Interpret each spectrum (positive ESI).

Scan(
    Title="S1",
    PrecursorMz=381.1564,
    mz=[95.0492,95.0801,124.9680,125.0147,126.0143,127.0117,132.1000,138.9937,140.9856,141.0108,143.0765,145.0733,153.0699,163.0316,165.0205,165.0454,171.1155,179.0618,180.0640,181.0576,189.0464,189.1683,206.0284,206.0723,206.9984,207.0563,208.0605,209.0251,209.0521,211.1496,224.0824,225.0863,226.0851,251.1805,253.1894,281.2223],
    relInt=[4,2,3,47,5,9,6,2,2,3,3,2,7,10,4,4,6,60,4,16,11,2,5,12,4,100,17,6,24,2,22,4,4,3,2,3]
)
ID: Tentative composition C19H26ClN2O4+. RT = 4.9 min.
Peaks: m/z 95.0492 C6H7O+; m/z 125.0147 C7H6Cl+; m/z 127.0117 C4H3N2O3+; m/z 132.1000 C6H14NO2+; m/z 153.0699 C12H9+; m/z 163.0316 C10H8Cl+; m/z 171.1155 C13H15+; m/z 189.0464 C12H10Cl+; m/z 206.0723 C12H13ClN+; m/z 224.0824 C12H15ClNO+

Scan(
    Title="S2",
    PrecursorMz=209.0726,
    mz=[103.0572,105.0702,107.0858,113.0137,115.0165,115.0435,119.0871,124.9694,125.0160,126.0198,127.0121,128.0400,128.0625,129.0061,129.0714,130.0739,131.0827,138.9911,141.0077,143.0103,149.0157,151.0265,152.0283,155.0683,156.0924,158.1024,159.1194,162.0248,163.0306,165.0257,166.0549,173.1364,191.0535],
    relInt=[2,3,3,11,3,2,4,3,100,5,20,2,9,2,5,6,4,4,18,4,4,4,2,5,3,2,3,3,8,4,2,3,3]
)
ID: Tentative composition C12H14ClO+. This spectrum alone may not be enough to confirm it. RT = 5.2 min.
Peaks: m/z 113.0137 C6H6Cl+; m/z 125.0160 C7H6Cl+; m/z 163.0306 C10H8Cl+
Structure candidates for C12H13ClO [M+H]+, most likely first: (2-chlorophenyl)-cyclopentylmethanone, O=C(c1ccccc1Cl)C1CCCC1: 0.13; (4-chlorophenyl)-cyclopentylmethanone, O=C(c1ccc(Cl)cc1)C1CCCC1: 0.05; something else: 0.82

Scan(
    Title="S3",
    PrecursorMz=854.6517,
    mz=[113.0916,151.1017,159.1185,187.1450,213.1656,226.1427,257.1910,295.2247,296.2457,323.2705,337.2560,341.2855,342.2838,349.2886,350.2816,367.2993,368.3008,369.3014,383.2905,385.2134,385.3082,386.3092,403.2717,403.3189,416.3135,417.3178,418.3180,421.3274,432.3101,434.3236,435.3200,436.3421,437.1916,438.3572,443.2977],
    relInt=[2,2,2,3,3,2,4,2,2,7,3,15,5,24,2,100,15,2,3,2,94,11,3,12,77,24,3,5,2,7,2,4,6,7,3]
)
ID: Tentative composition C52H88NO8+. Another ion of the same compound would help confirm this. RT = 5.8 min.
Peaks: m/z 257.1910 C18H25O+; m/z 323.2705 C24H35+; m/z 341.2855 C24H37O+; m/z 349.2886 C26H37+; m/z 367.2993 C26H39O+; m/z 385.3082 C26H41O2+; m/z 403.3189 C26H43O3+; m/z 416.3135 C26H42NO3+; m/z 421.3274 C26H45O4+; m/z 434.3236 C26H44NO4+; m/z 438.3572 C26H48NO4+

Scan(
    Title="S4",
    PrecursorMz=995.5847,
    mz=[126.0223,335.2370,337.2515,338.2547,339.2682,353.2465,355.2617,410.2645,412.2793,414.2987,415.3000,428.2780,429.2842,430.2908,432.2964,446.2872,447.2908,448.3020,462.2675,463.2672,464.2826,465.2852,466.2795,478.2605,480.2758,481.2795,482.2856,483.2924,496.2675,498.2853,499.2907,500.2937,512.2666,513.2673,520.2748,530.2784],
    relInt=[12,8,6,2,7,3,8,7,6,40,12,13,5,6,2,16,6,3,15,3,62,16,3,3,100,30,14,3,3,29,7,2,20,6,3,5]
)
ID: Tentative composition C53H84N2NaO14+. Another ion of the same compound would help confirm this. RT = 4.4 min

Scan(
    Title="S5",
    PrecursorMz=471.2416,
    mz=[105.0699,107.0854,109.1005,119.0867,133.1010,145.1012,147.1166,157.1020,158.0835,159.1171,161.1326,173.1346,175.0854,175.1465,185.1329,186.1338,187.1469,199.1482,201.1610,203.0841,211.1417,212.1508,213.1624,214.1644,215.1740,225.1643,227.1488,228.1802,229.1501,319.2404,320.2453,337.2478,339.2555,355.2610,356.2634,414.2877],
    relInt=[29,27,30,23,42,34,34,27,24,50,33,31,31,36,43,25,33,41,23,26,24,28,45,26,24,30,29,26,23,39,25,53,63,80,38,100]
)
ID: Tentative composition C24H39O7S+. RT = 4.5 min.
Peaks: m/z 105.0699 C8H9+; m/z 107.0854 C8H11+; m/z 109.1005 C8H13+; m/z 119.0867 C9H11+; m/z 133.1010 C10H13+; m/z 145.1012 C11H13+; m/z 147.1166 C11H15+; m/z 157.1020 C12H13+; m/z 159.1171 C12H15+; m/z 161.1326 C12H17+; m/z 173.1346 C10H21S+; m/z 175.1465 C13H19+; m/z 185.1329 C14H17+; m/z 187.1469 C14H19+; m/z 199.1482 C15H19+; m/z 201.1610 C15H21+; m/z 203.0841 C16H11+; m/z 213.1624 C16H21+; m/z 339.2555 C20H35O4+

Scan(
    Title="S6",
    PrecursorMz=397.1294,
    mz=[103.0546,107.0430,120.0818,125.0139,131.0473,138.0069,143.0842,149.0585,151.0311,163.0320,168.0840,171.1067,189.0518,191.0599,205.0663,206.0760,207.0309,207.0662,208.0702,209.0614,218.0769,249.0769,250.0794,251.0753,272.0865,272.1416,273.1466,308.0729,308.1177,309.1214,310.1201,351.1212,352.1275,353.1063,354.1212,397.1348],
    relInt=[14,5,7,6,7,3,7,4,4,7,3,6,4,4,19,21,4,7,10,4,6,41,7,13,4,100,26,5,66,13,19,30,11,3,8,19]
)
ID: Losses from the precursor: CH2O2 to 351.1212. Formula: undetermined. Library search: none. RT = 5.5 min

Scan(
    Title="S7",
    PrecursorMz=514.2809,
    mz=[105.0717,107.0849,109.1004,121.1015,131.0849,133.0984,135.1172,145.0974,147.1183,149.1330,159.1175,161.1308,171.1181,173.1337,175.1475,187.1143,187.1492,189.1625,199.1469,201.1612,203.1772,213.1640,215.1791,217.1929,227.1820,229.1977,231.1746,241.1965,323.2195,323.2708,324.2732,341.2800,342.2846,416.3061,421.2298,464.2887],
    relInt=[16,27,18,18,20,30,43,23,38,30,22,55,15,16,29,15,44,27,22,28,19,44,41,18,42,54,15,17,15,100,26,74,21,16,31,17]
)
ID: Tentative composition C26H44NO7S+. This scan alone may not settle the call. RT = 4.8 min.
Peaks: m/z 105.0717 C5H13S+; m/z 107.0849 C8H11+; m/z 109.1004 C8H13+; m/z 121.1015 C9H13+; m/z 131.0849 C10H11+; m/z 135.1172 C10H15+; m/z 147.1183 C8H19S+; m/z 149.1330 C11H17+; m/z 159.1175 C12H15+; m/z 161.1308 C12H17+; m/z 175.1475 C13H19+; m/z 187.1143 C10H19OS+; m/z 189.1625 C14H21+; m/z 199.1469 C15H19+; m/z 201.1612 C15H21+; m/z 203.1772 C15H23+; m/z 213.1640 C16H21+; m/z 215.1791 C16H23+; m/z 217.1929 C16H25+; m/z 227.1820 C14H27S+; m/z 229.1977 C14H29S+; m/z 323.2195 C19H31O4+; m/z 323.2708 C24H35+; m/z 341.2800 C24H37O+
Structure candidates for C26H43NO7S [M+H]+, most likely first: 7-oxo-taurodeoxycholate, CC(CCC(=O)NCCS(=O)(=O)O)C1CCC2C3C(=O)CC4CC(O)CCC4(C)C3CC(O)C12C: 0.10; CC(CCC(=O)NCCS(=O)(=O)O)C1CCC2C3C(O)CC4CC(=O)CCC4(C)C3CC(O)C12C: 0.03; something else: 0.87

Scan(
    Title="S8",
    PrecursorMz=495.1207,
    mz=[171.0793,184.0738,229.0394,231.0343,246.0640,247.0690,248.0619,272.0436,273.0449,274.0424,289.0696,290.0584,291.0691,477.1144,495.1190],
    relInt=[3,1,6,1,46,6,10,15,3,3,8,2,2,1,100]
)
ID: Formula candidates: C21H23N2O12+ (98% of fragment height). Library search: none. RT = 5.9 min

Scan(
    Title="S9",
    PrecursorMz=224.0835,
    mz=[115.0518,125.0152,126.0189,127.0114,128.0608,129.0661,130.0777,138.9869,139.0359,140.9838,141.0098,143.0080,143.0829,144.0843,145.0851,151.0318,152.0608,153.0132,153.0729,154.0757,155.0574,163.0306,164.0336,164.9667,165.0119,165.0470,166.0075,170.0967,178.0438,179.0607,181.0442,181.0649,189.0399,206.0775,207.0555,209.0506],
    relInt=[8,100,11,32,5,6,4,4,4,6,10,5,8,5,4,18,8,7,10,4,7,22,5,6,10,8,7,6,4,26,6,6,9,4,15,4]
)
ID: Tentative composition C12H15ClNO+. Likely class: Benzene and substituted derivatives. This scan alone may not settle the call. RT = 5.9 min.
Peaks: m/z 125.0152 C7H6Cl+; m/z 141.0098 C7H6ClO+; m/z 151.0318 C9H8Cl+; m/z 163.0306 C10H8Cl+; m/z 165.0470 C10H10Cl+; m/z 170.0967 C12H12N+; m/z 179.0607 C11H12Cl+; m/z 207.0555 C12H12ClO+

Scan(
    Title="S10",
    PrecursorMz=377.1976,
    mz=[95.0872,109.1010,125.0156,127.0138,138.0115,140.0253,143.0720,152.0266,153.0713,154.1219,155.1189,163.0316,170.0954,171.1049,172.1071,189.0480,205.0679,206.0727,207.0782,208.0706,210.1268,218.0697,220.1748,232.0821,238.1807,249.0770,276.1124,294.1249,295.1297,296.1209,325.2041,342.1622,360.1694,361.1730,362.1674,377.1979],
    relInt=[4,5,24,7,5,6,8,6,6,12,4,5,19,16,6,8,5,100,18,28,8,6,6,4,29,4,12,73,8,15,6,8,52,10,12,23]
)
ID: Likely formula C21H28O6 ([M+H]+, ion C21H29O6+). This scan alone may not settle the call. RT = 3.9 min.
Peaks: m/z 109.1010 C8H13+; m/z 205.0679 C8H13O6+; m/z 249.0770 C13H13O5+; m/z 377.1979 C21H29O6+ (precursor)
Structure candidates for C21H28O6 [M+H]+, most likely first: CC12C=CC(=O)C=C1CCC1C2C(O)CC2(C)C1CCC2(O)C(=O)C(O)O: 0.32; 16alpha-Hydroxyprednisolone, CC12C=CC(=O)C=C1CCC1C2C(O)CC2(C)C1CC(O)C2(O)C(=O)CO: 0.11; 6beta-hydroxyprednisolone, CC12C=CC(=O)C=C1C(O)CC1C2C(O)CC2(C)C1CCC2(O)C(=O)CO: 0.07; CC12C=CC(=O)C=C1CCC1C2C(O)CC2(C)C(O)(C(=O)CO)CCC12O: 0.05; something else: 0.45

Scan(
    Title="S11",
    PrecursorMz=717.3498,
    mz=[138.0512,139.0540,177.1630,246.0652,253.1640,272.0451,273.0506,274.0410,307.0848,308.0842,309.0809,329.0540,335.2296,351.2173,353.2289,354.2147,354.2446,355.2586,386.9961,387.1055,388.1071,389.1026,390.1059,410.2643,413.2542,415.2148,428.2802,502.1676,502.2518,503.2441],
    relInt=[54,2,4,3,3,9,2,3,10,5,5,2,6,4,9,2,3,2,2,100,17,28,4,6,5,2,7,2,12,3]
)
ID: Tentative composition C33H58NaO13S+. This scan alone may not settle the call. RT = 4.5 min.
Peaks: m/z 177.1630 C13H21+

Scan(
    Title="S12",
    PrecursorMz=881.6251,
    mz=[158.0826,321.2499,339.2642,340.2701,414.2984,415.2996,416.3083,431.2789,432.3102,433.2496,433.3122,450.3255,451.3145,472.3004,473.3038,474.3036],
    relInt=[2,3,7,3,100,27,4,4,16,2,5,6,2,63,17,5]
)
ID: [M+H]+ of C52H84N2O9; a weak lead is CC(CCC(=O)NCC(=O)OC1CCC2(C)C(C1)CC(O)C1C2CCC2(C)C(C(C)CCC(=O)NCC(=O)O)CCC12)C1CCC2C3C(O)CC4CC(O)CCC4(C)C3CCC12C or something close to it. Likely class: Steroids and steroid derivatives. RT = 5.1 min.
Peaks: m/z 414.2984 C26H40NO3+; m/z 432.3102 C26H42NO4+
Structure candidates for C52H84N2O9 [M+H]+, most likely first: CC(CCC(=O)NCC(=O)OC1CCC2(C)C(C1)CC(O)C1C2CCC2(C)C(C(C)CCC(=O)NCC(=O)O)CCC12)C1CCC2C3C(O)CC4CC(O)CCC4(C)C3CCC12C: 0.34; CC(CCC(=O)NCC(=O)O)C1CCC2C3C(O)CC4CC(OC(=O)CNC(=O)CCC(C)C5CCC6C7CCC8CC(O)CCC8(C)C7CC(O)C56C)CCC4(C)C3CCC12C: 0.10; CC(CCC(=O)NCC(=O)OC1CCC2(C)C(CCC3C2CC(O)C2(C)C(C(C)CCC(=O)NCC(=O)O)CCC32)C1)C1CCC2C3CCC4CC(O)CCC4(C)C3CC(O)C12C: 0.03; something else: 0.53

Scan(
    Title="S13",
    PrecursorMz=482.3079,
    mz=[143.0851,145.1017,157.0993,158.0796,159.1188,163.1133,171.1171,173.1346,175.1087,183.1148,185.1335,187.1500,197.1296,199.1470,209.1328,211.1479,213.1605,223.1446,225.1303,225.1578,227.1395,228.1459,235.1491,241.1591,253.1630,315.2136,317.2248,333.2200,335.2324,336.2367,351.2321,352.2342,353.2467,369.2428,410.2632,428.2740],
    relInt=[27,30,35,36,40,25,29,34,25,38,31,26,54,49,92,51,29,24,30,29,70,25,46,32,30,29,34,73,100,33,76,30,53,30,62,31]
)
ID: Tentative composition C26H44NO7+. Another ion of the same compound would help confirm this. RT = 3.9 min.
Peaks: m/z 143.0851 C11H11+; m/z 145.1017 C11H13+; m/z 157.0993 C12H13+; m/z 158.0796 C7H12NO3+; m/z 171.1171 C13H15+; m/z 183.1148 C14H15+; m/z 185.1335 C14H17+; m/z 199.1470 C15H19+; m/z 209.1328 C16H17+; m/z 211.1479 C16H19+; m/z 225.1303 C9H21O6+; m/z 235.1491 C18H19+; m/z 241.1591 C17H21O+; m/z 253.1630 C11H25O6+; m/z 315.2136 C17H31O5+; m/z 317.2248 C24H29+; m/z 333.2200 C24H29O+; m/z 335.2324 C24H31O+; m/z 351.2321 C24H31O2+; m/z 353.2467 C24H33O2+; m/z 369.2428 C24H33O3+

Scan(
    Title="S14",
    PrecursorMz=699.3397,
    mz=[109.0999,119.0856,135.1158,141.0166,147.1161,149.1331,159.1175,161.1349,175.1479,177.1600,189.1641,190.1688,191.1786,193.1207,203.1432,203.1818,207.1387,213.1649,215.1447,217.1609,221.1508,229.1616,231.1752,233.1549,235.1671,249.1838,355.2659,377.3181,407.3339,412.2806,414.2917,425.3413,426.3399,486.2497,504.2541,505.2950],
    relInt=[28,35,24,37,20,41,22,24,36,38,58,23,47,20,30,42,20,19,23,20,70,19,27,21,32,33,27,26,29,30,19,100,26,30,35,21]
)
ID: By mass alone: 149.1331 C11H17+, 119.0856 C9H11+. Formula candidates: C35H55O12S+ (95% of fragment height). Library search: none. RT = 4.9 min

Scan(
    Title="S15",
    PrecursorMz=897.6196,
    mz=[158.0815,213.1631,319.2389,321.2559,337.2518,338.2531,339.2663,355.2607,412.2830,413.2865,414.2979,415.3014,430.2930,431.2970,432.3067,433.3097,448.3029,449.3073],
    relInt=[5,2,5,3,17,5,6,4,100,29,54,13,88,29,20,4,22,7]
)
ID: Tentative composition C52H85N2O10+. Another ion of the same compound would help confirm this. RT = 4.9 min.
Peaks: m/z 158.0815 C7H12NO3+; m/z 337.2518 C24H33O+; m/z 412.2830 C26H38NO3+; m/z 414.2979 C26H40NO3+; m/z 430.2930 C26H40NO4+

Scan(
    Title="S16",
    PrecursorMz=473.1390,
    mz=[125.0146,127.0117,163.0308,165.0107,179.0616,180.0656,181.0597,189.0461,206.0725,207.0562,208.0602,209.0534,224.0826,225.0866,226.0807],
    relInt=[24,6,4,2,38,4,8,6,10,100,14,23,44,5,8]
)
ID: Formula: undetermined. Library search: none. RT = 5.9 min

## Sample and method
Source given for the study: animalia
MS platform: maXis
Preparation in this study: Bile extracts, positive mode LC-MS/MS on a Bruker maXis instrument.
Material: bile
Method: positive mode LC-MS/MS, maXis
Project: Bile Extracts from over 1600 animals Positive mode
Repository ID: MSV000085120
